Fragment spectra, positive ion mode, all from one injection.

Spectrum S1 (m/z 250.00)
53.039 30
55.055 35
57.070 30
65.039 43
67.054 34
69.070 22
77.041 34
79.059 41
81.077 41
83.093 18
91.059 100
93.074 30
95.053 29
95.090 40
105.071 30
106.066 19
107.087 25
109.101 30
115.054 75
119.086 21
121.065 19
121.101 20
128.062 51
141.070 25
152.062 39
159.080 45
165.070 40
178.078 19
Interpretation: Likely siloxane background ion. A better scan would help confirm this. RT 890 s.

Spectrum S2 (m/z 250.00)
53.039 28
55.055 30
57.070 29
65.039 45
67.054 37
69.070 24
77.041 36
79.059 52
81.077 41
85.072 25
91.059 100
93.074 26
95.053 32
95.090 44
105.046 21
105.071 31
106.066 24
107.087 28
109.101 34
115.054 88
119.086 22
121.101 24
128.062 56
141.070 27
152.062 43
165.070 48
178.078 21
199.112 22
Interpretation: Likely siloxane background ion. A better scan would help confirm this. RT 887 s.

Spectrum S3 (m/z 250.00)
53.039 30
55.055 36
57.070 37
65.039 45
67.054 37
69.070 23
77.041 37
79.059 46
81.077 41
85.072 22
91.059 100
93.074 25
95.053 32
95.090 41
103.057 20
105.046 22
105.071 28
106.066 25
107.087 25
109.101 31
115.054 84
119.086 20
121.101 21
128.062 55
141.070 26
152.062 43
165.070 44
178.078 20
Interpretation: Likely siloxane background ion. A better scan would help confirm this. RT 888 s.

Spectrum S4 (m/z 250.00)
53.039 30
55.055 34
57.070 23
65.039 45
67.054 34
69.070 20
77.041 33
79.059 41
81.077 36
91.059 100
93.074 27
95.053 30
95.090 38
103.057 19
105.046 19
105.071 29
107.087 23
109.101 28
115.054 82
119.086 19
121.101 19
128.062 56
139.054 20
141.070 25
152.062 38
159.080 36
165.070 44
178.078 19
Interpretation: Likely siloxane background ion. A better scan would help confirm this. RT 891 s.

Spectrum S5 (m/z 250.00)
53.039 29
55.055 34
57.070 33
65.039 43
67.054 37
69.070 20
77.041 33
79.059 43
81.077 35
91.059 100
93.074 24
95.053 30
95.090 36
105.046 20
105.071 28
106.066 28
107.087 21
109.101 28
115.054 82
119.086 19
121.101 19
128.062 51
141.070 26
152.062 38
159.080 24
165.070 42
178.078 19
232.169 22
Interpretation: Likely siloxane background ion. A better scan would help confirm this. RT 889 s.

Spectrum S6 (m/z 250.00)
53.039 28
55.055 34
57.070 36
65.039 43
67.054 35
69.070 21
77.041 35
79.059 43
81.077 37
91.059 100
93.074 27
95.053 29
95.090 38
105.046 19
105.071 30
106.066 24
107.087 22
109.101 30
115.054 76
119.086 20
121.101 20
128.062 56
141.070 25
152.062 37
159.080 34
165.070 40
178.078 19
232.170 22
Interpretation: Likely siloxane background ion. A better scan would help confirm this. RT 889 s.

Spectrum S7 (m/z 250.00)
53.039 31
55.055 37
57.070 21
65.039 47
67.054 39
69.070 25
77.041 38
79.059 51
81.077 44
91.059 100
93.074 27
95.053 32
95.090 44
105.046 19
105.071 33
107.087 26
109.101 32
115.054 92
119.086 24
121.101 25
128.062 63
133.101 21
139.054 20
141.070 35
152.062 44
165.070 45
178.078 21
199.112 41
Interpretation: Likely siloxane background ion. A better scan would help confirm this. RT 885 s.

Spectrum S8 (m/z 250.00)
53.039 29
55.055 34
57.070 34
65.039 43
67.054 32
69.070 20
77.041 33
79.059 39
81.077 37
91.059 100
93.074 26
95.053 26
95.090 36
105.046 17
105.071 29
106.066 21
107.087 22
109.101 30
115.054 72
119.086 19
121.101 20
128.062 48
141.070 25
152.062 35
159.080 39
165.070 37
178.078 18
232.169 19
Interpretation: Likely siloxane background ion. A better scan would help confirm this. RT 890 s.

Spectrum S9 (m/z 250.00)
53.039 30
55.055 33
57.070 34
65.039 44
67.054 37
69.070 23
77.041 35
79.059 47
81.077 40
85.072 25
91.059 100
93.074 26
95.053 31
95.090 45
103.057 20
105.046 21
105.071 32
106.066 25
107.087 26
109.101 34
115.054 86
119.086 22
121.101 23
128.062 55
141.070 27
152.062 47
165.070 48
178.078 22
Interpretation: Likely siloxane background ion. A better scan would help confirm this. RT 887 s.

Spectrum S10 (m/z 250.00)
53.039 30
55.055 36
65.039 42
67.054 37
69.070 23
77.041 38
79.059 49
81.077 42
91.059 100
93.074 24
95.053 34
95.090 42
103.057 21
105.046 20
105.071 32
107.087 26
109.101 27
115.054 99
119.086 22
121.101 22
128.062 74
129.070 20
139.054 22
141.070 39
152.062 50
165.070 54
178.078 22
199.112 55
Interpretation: Likely siloxane background ion. A better scan would help confirm this. RT 884 s.

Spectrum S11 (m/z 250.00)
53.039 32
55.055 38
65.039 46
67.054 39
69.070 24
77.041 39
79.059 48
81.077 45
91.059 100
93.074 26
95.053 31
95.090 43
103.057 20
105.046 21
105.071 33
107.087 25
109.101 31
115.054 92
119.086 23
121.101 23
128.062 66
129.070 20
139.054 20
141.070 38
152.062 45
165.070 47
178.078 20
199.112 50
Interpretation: Likely siloxane background ion. A better scan would help confirm this. RT 884 s.

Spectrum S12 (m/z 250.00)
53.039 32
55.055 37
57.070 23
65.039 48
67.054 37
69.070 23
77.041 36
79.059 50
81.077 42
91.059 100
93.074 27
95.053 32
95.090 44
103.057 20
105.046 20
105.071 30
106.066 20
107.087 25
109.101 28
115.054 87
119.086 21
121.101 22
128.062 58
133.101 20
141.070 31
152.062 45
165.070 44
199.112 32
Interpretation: Likely siloxane background ion. A better scan would help confirm this. RT 885 s.

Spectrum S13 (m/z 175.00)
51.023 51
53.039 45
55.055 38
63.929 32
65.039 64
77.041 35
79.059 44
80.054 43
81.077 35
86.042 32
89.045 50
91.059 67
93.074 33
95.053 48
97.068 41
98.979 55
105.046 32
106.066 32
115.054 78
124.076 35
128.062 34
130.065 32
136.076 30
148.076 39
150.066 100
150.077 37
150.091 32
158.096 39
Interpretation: Likely inorganic or metal-containing ion. A better scan would help confirm this. RT 445 s.

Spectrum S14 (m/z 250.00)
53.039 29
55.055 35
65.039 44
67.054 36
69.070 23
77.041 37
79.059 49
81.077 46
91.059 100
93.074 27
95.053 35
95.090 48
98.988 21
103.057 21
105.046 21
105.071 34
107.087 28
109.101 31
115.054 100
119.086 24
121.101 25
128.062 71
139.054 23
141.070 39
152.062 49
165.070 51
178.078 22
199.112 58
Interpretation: Likely siloxane background ion. A better scan would help confirm this. RT 883 s.

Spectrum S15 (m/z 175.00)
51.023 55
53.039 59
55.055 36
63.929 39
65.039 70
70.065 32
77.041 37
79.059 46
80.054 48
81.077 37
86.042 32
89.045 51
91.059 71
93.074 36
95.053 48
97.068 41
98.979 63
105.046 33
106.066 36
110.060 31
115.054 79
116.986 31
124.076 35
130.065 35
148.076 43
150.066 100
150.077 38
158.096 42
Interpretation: Likely inorganic or metal-containing ion. A better scan would help confirm this. RT 444 s.

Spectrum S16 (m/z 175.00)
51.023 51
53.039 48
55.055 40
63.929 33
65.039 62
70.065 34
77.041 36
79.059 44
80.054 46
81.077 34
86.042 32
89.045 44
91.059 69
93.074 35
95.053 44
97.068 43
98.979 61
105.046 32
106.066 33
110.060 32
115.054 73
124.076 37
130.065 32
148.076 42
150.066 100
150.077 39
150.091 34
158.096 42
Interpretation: Likely inorganic or metal-containing ion. A better scan would help confirm this. RT 445 s.

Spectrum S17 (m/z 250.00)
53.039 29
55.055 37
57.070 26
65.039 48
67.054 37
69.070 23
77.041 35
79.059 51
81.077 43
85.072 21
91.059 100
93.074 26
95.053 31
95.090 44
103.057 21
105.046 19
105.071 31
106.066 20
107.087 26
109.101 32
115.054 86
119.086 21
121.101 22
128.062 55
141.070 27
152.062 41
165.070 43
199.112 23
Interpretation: Likely siloxane background ion. A better scan would help confirm this. RT 886 s.

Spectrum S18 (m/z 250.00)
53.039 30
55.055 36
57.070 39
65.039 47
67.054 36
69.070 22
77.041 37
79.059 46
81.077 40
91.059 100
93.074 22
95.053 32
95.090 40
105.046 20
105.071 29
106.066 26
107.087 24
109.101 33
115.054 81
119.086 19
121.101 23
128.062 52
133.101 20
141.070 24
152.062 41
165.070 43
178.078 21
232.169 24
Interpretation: Likely siloxane background ion. A better scan would help confirm this. RT 888 s.

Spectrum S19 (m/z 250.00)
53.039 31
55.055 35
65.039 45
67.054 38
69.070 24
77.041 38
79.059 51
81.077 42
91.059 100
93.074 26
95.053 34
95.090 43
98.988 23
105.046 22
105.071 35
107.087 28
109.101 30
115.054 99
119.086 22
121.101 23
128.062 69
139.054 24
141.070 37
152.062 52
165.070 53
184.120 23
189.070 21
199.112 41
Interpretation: Likely siloxane background ion. A better scan would help confirm this. RT 883 s.

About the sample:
Mass spectrometer: Q Exactive HF-X
Run details: run type: standard; extract: water (water-soluble organic compounds); material: urban dust reference material
Title: MCOH LC-Orbitrap HRMS ESI+ WSOC Dataset
Tags: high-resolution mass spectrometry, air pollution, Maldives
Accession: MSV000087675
